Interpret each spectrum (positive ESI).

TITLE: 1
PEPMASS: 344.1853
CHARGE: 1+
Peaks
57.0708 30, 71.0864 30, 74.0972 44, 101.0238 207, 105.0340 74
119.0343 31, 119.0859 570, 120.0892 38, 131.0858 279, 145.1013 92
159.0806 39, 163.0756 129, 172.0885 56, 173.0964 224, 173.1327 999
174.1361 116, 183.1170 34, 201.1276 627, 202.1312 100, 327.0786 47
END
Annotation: Small ions: 145.1013 C11H13+, 131.0858 C10H11+, 119.0859 C9H11+, 101.0238 C4H5O3+. RT = 176 s

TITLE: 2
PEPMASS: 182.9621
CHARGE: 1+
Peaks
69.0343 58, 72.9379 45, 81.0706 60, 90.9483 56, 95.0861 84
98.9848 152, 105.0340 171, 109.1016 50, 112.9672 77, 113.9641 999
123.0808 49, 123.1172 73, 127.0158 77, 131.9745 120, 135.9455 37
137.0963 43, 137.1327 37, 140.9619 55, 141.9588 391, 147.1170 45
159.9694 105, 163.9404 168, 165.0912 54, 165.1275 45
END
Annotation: Unknown. RT = 30 s

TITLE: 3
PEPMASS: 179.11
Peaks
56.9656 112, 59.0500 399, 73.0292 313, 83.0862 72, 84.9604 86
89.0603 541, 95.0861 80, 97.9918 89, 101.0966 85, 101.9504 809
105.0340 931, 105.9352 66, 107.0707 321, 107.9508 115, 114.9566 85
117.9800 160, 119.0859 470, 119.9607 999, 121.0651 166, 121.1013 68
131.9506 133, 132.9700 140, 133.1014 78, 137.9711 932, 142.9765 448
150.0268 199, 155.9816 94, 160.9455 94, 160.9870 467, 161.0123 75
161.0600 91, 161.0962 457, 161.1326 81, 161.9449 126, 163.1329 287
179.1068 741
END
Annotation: Small ions: 101.0966 C6H13O+, 89.0603 C4H9O2+, 59.0500 C3H7O+. Possible markers: 89.0603 (polyethylene glycol unit). RT = 68 s

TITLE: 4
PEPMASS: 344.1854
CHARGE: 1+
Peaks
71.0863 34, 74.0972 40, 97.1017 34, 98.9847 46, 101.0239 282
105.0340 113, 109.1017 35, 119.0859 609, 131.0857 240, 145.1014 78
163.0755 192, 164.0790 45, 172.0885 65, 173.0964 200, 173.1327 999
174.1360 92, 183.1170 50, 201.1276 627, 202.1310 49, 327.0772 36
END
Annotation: Small ions: 145.1014 C11H13+, 131.0857 C10H11+, 119.0859 C9H11+, 101.0239 C4H5O3+. RT = 113 s

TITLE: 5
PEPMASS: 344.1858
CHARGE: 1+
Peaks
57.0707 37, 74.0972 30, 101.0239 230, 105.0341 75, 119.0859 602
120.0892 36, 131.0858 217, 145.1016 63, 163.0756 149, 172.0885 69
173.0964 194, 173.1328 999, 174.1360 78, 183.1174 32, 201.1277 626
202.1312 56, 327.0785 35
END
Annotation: Small ions: 145.1016 C11H13+, 131.0858 C10H11+, 119.0859 C9H11+, 101.0239 C4H5O3+. RT = 90 s

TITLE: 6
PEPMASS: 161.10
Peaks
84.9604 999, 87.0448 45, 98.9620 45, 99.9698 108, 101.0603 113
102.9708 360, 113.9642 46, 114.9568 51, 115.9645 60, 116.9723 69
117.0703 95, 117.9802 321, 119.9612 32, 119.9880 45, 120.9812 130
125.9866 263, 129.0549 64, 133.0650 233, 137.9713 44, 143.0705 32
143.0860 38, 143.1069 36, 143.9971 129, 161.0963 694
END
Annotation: Unknown. RT = 38 s

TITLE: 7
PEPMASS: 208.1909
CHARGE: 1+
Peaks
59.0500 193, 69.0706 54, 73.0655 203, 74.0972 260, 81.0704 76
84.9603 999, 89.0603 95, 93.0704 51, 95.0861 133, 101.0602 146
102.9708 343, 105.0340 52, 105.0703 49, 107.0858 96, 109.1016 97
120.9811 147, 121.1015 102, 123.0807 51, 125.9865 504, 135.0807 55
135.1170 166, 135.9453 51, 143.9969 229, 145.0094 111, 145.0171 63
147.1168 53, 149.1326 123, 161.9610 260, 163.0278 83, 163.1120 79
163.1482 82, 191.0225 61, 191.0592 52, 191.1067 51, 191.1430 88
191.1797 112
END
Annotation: Small ions: 74.0972 C4H12N+. RT = 53 s

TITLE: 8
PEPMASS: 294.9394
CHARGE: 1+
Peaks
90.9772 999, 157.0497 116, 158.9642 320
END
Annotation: Reads as inorganic or metal-containing ion. Confidence 0.80. RT = 236 s

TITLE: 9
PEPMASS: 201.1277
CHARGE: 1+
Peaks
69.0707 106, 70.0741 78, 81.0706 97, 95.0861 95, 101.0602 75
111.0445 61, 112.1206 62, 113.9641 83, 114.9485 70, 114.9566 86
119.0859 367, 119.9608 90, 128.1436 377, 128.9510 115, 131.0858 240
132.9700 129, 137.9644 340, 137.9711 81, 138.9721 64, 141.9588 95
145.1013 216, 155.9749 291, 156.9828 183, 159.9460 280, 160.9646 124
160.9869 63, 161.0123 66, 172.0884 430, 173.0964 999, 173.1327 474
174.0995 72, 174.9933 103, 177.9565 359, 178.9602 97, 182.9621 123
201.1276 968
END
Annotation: Small ions: 145.1013 C11H13+, 131.0858 C10H11+, 128.1436 C8H18N+, 119.0859 C9H11+, 95.0861 C7H11+, 81.0706 C6H9+, 69.0707 C5H9+. RT = 104 s

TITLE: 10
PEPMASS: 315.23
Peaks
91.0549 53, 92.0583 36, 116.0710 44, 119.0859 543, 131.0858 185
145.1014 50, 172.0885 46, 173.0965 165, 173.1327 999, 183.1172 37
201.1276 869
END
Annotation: Small ions: 119.0859 C9H11+, 91.0549 C7H7+. RT = 27 s

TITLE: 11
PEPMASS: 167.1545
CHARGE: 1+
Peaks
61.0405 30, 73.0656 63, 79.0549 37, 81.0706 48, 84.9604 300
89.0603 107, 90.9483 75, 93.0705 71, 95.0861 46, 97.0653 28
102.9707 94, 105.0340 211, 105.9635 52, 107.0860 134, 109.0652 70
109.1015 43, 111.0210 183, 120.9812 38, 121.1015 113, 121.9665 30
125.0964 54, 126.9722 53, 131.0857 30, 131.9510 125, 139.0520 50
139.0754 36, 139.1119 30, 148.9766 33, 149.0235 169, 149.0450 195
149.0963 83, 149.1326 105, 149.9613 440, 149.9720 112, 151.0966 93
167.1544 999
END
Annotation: Small ions: 121.1015 C9H13+, 109.1015 C8H13+, 107.0860 C8H11+, 95.0861 C7H11+, 93.0705 C7H9+, 81.0706 C6H9+, 79.0549 C6H7+. RT = 162 s

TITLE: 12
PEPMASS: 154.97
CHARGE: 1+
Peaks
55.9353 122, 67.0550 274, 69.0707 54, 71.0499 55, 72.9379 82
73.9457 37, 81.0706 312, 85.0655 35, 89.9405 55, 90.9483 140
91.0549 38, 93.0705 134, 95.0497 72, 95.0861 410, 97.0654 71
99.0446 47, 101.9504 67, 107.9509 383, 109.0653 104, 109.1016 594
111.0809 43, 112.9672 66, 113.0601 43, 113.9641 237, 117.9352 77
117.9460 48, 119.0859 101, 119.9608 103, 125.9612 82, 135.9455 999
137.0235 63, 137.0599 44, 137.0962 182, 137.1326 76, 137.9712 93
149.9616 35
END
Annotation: Unknown. RT = 9 s

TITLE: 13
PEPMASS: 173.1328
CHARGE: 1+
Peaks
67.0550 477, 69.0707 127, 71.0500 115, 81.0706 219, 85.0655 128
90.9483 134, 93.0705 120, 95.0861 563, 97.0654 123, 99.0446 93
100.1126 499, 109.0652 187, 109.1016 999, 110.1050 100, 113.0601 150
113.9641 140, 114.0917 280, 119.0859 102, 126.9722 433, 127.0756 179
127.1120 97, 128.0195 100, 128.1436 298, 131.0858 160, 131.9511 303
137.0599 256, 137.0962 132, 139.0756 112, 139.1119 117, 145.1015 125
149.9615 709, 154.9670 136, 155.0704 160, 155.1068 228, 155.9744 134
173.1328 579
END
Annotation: Small ions: 145.1015 C11H13+, 131.0858 C10H11+, 119.0859 C9H11+, 95.0861 C7H11+, 93.0705 C7H9+, 81.0706 C6H9+, 69.0707 C5H9+, 67.0550 C5H7+. RT = 92 s

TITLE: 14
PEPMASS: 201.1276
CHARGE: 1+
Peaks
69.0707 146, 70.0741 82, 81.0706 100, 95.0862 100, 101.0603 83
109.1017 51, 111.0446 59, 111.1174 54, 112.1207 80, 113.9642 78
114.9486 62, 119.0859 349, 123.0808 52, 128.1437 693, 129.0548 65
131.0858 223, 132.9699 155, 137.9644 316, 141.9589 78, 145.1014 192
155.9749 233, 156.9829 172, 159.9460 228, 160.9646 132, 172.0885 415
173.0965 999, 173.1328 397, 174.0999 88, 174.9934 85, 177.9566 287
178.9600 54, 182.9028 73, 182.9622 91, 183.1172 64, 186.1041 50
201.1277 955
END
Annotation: Small ions: 145.1014 C11H13+, 131.0858 C10H11+, 128.1437 C8H18N+, 123.0808 C8H11O+, 119.0859 C9H11+, 109.1017 C8H13+, 95.0862 C7H11+, 81.0706 C6H9+, 69.0707 C5H9+. RT = 165 s

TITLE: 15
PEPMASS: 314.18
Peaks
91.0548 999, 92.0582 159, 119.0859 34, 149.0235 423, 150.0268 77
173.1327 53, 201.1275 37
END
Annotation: Small ions: 91.0548 C7H7+. Possible markers: 91.0548 (benzyl or tropylium). RT = 98 s

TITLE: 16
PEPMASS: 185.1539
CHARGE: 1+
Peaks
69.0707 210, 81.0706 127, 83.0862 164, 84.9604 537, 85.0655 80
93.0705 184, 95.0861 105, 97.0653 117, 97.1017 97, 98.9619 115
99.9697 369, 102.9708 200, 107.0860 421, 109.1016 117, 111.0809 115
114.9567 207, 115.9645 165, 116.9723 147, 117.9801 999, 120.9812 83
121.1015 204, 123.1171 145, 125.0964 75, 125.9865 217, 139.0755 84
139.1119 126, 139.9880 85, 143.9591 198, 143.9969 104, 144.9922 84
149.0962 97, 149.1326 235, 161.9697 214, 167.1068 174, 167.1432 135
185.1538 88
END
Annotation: Small ions: 125.0964 C8H13O+, 123.1171 C9H15+, 111.0809 C7H11O+, 109.1016 C8H13+, 97.1017 C7H13+, 97.0653 C6H9O+, 95.0861 C7H11+, 85.0655 C5H9O+, 83.0862 C6H11+, 81.0706 C6H9+, 69.0707 C5H9+. RT = 109 s

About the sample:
Sample origin: Aspergillus aculeatus
Mass spectrometer: Q Exactive
Title: FAC-MS A terreus
